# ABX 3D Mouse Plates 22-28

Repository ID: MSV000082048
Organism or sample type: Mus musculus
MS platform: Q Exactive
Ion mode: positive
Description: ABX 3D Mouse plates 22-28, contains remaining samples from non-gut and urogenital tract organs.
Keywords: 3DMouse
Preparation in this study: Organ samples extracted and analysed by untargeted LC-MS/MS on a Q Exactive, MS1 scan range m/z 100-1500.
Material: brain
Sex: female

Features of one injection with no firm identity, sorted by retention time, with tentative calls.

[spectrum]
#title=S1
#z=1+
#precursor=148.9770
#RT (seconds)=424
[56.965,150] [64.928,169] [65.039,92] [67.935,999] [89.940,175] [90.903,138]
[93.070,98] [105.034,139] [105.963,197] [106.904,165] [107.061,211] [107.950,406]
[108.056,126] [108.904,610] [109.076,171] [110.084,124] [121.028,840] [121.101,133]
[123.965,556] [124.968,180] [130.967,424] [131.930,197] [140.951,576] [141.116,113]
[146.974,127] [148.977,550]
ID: Likely inorganic or metal-containing ion. Estimated probability 0.80.

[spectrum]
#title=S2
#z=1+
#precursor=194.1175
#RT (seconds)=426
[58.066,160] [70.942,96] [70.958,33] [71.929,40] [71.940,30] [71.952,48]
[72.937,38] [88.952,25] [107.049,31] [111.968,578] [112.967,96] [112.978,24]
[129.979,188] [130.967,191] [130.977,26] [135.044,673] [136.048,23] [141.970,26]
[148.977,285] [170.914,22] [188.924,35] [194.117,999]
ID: Precursor loses C3H9N to 135.044. [M]+ of C11H16NO2; best candidate, uncertain: (4-carboxyphenyl)methyl-trimethylazanium, C[N+](C)(C)Cc1ccc(C(=O)O)cc1.

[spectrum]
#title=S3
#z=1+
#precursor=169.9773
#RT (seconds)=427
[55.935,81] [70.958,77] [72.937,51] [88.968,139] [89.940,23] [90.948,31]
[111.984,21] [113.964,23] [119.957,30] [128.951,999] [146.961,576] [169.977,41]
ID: Likely inorganic or metal-containing ion. Estimated probability 0.80.
